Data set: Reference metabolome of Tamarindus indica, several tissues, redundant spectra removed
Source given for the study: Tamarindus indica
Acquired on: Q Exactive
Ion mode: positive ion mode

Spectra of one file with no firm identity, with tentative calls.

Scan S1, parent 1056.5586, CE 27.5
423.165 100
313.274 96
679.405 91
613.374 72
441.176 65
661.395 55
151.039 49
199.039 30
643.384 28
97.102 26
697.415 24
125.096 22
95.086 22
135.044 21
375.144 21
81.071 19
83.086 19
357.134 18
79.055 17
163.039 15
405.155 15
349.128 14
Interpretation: Low-mass fragments fit 125.096 C8H13O+, 97.102 C7H13+, 95.086 C7H11+.

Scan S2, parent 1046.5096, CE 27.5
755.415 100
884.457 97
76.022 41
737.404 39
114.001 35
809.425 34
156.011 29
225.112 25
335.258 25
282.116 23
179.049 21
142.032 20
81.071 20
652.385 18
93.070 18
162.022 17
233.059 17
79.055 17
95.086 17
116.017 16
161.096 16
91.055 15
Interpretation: Precursor loses C6H10O5 to 884.457. Low-mass fragments fit 161.096 C11H13O+, 95.086 C7H11+, 93.070 C7H9+, 91.055 C7H7+. Often a marker: 91.055 (benzyl or tropylium); isomers are possible.

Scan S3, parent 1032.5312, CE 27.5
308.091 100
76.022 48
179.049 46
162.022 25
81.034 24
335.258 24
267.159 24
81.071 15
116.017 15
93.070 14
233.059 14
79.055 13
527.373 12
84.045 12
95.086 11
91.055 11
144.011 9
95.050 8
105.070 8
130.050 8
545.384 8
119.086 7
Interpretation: Low-mass fragments fit 130.050 C5H8NO3+, 119.086 C9H11+, 105.070 C8H9+, 95.086 C7H11+, 95.050 C6H7O+, 93.070 C7H9+, 91.055 C7H7+.

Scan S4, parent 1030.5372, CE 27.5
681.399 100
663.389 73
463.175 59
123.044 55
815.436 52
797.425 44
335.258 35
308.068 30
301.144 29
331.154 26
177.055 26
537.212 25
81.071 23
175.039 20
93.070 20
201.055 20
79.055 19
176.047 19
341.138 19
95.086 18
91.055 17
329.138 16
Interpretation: Low-mass fragments fit 123.044 C7H7O2+, 95.086 C7H11+, 93.070 C7H9+, 91.055 C7H7+. Often a marker: 91.055 (benzyl or tropylium); isomers are possible.

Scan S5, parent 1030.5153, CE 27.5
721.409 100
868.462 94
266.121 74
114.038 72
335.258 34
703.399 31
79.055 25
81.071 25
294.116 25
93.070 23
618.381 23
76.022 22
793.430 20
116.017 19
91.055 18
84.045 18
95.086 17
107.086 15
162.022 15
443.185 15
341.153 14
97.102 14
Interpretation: Precursor loses C6H10O5 to 868.462. Low-mass fragments fit 107.086 C8H11+, 97.102 C7H13+, 95.086 C7H11+, 93.070 C7H9+, 91.055 C7H7+. Often a marker: 91.055 (benzyl or tropylium); isomers are possible.

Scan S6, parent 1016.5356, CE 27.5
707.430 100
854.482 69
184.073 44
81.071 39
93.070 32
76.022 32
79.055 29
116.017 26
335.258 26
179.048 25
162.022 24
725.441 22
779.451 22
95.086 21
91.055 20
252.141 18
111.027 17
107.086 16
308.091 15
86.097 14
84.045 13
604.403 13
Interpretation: Precursor loses C6H10O5 to 854.482. Low-mass fragments fit 107.086 C8H11+, 95.086 C7H11+, 93.070 C7H9+, 91.055 C7H7+, 86.097 C5H12N+. Often a marker: 91.055 (benzyl or tropylium); isomers are possible.

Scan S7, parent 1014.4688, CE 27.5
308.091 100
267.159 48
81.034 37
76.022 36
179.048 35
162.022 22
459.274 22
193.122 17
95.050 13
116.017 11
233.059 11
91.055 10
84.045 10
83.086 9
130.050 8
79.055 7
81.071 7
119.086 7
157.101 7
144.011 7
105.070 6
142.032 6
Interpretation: Low-mass fragments fit 157.101 C12H13+, 130.050 C5H8NO3+, 119.086 C9H11+, 105.070 C8H9+, 95.050 C6H7O+, 91.055 C7H7+, 84.045 C4H6NO+.

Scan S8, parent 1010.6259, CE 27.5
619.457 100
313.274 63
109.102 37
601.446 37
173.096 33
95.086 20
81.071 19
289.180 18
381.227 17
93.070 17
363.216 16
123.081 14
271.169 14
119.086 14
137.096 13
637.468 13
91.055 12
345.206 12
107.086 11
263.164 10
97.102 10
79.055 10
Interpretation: Low-mass fragments fit 137.096 C9H13O+, 123.081 C8H11O+, 119.086 C9H11+, 109.102 C8H13+, 107.086 C8H11+, 97.102 C7H13+, 95.086 C7H11+, 93.070 C7H9+.
